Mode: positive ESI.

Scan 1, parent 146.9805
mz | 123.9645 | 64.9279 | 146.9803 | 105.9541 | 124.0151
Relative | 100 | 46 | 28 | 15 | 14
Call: Likely inorganic or metal-containing ion. Confidence 0.80. Observed at 12.2 min.

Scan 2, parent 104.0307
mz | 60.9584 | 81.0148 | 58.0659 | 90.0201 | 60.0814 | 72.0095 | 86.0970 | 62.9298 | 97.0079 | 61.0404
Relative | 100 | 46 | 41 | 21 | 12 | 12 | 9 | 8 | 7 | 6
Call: No formula scored well. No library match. Observed at 12.2 min.

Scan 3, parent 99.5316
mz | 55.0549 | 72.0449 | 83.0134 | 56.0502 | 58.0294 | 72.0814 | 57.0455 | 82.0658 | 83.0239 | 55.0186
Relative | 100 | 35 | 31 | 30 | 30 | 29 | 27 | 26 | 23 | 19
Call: No formula scored well. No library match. Observed at 12.2 min.

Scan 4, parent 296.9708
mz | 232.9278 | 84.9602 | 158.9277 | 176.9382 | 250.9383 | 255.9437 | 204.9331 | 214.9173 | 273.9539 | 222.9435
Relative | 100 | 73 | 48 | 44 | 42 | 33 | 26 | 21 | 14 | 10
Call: Likely inorganic or metal-containing ion. Confidence 0.80. Observed at 12.3 min.

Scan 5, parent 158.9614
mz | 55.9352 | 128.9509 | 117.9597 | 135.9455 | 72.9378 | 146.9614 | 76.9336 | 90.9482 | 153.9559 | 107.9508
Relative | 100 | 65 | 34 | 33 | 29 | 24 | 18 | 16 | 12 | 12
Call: Likely inorganic or metal-containing ion. Confidence 0.80. Observed at 12.2 min.

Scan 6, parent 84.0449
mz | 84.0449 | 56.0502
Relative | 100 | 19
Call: C4H6NO+; most likely C4H5NO as [M+H]+. No structure assigned. Confidence 0.80. Observed at 12.2 min.
Annotated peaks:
- 56.0502 C3H6N+ (CO lost)
- 84.0449 precursor

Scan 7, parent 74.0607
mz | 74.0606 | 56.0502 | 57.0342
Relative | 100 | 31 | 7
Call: Tentative composition C3H8NO+. Confidence 0.89. Observed at 12.3 min.
Annotated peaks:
- 56.0502 C3H6N+ (H2O lost)
- 57.0342 C3H5O+ (NH3 lost)
- 74.0606 precursor
Candidates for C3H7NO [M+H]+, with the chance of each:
- 2-aminoprop-2-en-1-ol, C=C(N)CO: 0.15
- N-Methylacetamide, CNC(C)=O: 0.11
- Propanamide, CCC(N)=O: 0.09
- 3-aminoprop-2-en-1-ol, NC=CCO: 0.08
- Aminoacetone, CC(=O)CN: 0.07
- none of these: 0.50

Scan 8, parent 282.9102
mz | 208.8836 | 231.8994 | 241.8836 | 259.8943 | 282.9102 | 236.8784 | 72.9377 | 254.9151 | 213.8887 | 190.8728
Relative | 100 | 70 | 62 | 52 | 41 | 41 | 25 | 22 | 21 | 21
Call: Likely inorganic or metal-containing ion. Confidence 0.80. Observed at 12.2 min.

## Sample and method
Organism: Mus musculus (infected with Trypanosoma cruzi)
Mass spectrometer: Q Exactive
Method: polar C18, positive mode, Q Exactive
Treatment: vehicle
Latitude and longitude as deposited: 35.19 N, 97.44 W
Health: acute Chagas disease
Extract: methanol (100%)
Material: blood plasma
Project: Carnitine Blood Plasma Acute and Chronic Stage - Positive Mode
